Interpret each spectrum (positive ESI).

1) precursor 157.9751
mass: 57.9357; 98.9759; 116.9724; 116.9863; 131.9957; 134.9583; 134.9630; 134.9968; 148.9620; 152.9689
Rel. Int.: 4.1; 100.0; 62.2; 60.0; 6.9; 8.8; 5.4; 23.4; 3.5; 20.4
Reads as inorganic or metal-containing ion. tR 0.1 min.

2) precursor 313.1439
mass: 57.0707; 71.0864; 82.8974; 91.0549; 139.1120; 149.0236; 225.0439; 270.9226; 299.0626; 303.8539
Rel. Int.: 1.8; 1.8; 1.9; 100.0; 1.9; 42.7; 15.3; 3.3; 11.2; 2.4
ion: -; -; -; C7H7+; -; C8H5O3+; -; -; -; -
[M+H]+ of C19H20O4; a weak lead is Benzyl butyl phthalate, CCCCOC(=O)c1ccccc1C(=O)OCc1ccccc1 or something close to it. Likely class: Benzene and substituted derivatives. tR 0.1 min.
Chance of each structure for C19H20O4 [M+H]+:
  0.68 Benzyl butyl phthalate, CCCCOC(=O)c1ccccc1C(=O)OCc1ccccc1
  0.32 something else

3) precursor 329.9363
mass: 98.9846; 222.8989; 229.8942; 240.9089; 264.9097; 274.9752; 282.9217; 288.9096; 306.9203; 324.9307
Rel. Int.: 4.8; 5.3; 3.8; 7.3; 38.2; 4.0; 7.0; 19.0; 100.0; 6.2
Reads as inorganic or metal-containing ion. tR 0.1 min.

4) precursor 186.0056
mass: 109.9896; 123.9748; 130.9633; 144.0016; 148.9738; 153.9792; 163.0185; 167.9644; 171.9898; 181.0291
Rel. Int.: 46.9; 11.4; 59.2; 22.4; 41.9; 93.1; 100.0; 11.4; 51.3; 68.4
Reads as inorganic or metal-containing ion. tR 0.1 min.

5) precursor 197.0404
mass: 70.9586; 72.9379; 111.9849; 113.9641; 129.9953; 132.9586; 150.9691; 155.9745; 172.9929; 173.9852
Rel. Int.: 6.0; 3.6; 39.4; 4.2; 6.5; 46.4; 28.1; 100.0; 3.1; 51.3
Reads as inorganic or metal-containing ion. tR 0.1 min.

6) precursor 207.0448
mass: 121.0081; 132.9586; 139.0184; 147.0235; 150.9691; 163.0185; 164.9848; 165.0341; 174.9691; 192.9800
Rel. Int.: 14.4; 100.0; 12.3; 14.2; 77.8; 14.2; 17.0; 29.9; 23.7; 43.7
Reads as inorganic or metal-containing ion. tR 0.2 min.

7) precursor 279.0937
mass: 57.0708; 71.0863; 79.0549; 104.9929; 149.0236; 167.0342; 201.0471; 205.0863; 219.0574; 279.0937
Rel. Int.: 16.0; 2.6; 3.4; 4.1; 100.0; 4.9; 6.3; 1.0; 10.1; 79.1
Tentative composition C18H16OP+. Much of the strong signal is not assigned to this ion. tR 0.2 min.

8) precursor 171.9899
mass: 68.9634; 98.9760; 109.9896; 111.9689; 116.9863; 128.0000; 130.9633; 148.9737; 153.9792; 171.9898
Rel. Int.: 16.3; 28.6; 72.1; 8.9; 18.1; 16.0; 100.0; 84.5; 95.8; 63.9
Reads as inorganic or metal-containing ion. tR 0.2 min.

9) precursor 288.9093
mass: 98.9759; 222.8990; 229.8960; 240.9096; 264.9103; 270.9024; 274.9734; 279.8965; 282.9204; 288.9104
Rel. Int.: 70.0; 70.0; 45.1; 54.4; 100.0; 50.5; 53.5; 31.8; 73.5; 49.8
Reads as inorganic or metal-containing ion. tR 0.2 min.

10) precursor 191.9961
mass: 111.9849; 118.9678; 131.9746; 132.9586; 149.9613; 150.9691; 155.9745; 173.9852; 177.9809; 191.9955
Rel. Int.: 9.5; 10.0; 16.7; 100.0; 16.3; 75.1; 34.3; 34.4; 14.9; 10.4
Reads as inorganic or metal-containing ion. tR 0.2 min.

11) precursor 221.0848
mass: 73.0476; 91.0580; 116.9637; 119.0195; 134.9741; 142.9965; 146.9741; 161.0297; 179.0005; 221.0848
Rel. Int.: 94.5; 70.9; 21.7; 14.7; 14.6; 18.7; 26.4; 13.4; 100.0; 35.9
Not annotated. tR 0.2 min.

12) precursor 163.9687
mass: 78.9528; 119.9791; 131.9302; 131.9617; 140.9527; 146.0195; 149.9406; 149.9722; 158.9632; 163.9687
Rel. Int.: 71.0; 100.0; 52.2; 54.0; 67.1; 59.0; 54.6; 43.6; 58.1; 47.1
Reads as inorganic or metal-containing ion. tR 0.2 min.

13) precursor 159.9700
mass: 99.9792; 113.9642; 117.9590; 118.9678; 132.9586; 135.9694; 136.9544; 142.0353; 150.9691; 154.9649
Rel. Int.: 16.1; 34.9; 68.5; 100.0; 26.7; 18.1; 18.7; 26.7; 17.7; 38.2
Reads as inorganic or metal-containing ion. tR 0.2 min.

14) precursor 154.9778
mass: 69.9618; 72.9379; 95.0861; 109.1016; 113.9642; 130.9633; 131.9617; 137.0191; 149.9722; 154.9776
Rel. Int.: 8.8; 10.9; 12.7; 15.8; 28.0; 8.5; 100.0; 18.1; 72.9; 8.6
Not annotated. tR 0.2 min.

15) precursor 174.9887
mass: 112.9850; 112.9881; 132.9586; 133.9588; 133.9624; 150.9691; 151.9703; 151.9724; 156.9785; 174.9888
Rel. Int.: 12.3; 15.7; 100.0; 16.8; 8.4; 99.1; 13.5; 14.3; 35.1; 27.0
Reads as inorganic or metal-containing ion. tR 0.2 min.

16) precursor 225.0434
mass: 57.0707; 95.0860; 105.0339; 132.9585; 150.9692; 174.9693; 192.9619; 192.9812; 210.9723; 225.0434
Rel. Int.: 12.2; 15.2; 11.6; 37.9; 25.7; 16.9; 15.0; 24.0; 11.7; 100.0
Low-mass fragments fit 57.0707 C4H9+. tR 0.2 min.

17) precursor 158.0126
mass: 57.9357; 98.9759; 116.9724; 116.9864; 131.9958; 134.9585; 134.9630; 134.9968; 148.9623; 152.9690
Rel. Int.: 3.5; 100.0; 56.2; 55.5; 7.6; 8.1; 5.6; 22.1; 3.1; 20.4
Reads as inorganic or metal-containing ion. tR 0.2 min.

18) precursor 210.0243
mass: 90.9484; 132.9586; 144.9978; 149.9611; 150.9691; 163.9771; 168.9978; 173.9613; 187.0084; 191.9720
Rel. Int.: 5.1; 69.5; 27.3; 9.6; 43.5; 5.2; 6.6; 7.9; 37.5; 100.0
Reads as inorganic or metal-containing ion. tR 0.2 min.

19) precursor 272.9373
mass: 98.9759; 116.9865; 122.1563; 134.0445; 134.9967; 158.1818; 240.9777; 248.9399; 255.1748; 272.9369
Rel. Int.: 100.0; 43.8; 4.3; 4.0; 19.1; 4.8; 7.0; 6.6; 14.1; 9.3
Reads as inorganic or metal-containing ion. tR 0.2 min.

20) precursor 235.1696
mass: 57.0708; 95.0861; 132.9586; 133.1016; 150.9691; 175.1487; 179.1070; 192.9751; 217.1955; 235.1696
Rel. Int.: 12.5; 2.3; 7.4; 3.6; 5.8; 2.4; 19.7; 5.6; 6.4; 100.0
ion: C4H9+; C7H11+; -; C10H13+; -; C13H19+ (loss of C2H4O2); C11H15O2+ (loss of C4H8); -; -; C15H23O2+ (precursor)
C15H23O2+; most likely C15H22O2 as [M+H]+. No structure assigned. tR 0.2 min.
Chance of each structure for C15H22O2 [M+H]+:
  0.22 Petasol, C=C(C)C1CC2(C)C(=CC1=O)CCC(O)C2C
  0.78 something else

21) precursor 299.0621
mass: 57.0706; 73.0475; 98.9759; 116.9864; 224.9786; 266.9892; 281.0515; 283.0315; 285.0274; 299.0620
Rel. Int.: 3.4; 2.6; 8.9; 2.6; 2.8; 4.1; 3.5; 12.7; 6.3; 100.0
Neutral losses: H2O to 281.0515. Low-mass fragments fit 57.0706 C4H9+. tR 0.3 min.

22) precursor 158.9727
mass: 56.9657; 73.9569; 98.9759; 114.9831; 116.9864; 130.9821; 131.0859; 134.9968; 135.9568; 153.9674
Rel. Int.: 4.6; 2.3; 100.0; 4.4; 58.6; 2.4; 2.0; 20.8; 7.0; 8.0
Reads as inorganic or metal-containing ion. tR 0.3 min.

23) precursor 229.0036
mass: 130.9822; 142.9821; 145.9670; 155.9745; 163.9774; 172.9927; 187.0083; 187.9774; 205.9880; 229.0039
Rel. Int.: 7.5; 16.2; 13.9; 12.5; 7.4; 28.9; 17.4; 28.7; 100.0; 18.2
Reads as inorganic or metal-containing ion. tR 0.4 min.

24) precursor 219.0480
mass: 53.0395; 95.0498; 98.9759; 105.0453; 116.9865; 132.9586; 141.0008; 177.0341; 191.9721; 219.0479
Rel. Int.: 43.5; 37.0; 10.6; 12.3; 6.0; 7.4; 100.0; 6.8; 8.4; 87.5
ion: C4H5+; C6H7O+; -; -; -; -; C6H5O2S+ (loss of C6H6); -; -; C12H11O2S+ (precursor)
[M+H]+ of C12H10O2S; a weak lead is Diphenylsulfone, O=S(=O)(c1ccccc1)c1ccccc1 or something close to it. Likely class: Benzene and substituted derivatives. tR 0.4 min.
Chance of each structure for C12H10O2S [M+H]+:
  0.45 Diphenylsulfone, O=S(=O)(c1ccccc1)c1ccccc1
  0.55 something else

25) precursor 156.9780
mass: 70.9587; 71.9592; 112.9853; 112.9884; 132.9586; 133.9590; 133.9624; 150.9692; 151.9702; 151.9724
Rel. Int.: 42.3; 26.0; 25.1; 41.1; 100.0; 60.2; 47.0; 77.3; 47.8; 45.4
Reads as inorganic or metal-containing ion. tR 0.5 min.

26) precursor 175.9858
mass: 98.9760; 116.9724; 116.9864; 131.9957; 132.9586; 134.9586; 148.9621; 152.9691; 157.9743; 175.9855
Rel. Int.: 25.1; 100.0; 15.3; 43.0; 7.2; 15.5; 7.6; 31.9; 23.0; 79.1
Reads as inorganic or metal-containing ion. tR 0.5 min.

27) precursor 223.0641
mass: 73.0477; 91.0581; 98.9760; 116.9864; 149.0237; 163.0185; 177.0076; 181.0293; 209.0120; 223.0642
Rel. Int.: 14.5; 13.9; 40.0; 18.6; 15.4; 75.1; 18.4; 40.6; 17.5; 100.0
No annotation. tR 0.5 min.

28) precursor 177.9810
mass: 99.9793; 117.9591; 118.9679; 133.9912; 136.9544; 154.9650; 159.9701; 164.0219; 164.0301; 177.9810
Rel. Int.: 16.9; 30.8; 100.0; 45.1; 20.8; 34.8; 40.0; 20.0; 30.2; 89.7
Reads as inorganic or metal-containing ion. tR 0.7 min.

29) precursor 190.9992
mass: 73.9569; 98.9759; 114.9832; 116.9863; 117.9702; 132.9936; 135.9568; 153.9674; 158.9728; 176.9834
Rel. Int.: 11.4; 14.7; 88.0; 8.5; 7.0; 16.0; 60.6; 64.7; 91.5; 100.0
Reads as inorganic or metal-containing ion. tR 0.7 min.

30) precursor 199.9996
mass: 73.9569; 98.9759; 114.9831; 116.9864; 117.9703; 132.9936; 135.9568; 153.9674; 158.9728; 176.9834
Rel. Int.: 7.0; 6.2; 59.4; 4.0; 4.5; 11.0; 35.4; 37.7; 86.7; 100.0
Reads as inorganic or metal-containing ion. tR 0.7 min.

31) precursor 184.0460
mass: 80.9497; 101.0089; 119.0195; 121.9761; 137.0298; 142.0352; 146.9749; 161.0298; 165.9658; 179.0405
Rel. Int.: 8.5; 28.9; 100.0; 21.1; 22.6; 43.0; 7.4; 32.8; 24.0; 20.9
Probably not a sample metabolite as such: magnesium adduct ion, MgC6H10NO4+. tR 0.7 min.

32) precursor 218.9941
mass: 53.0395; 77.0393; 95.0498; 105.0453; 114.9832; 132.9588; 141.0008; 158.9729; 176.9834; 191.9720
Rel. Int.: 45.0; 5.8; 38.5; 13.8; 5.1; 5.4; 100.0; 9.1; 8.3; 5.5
Not annotated. tR 0.7 min.

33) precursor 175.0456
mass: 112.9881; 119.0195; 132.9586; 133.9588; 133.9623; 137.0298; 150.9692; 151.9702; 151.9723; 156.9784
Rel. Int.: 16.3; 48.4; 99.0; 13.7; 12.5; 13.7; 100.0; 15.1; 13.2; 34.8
Reads as inorganic or metal-containing ion. tR 0.8 min.

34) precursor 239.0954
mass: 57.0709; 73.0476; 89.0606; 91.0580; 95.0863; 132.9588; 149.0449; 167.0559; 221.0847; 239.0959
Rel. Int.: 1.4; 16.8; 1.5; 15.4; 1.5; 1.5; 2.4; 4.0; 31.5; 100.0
Reads as siloxane background ion. tR 0.8 min.

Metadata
Mass spectrometer: Q Exactive
Study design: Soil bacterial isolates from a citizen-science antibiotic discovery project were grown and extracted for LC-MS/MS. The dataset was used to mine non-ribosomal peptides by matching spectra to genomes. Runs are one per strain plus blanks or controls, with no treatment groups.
Run type: blank
Study: Tiny Earth JGI strains Batch 1
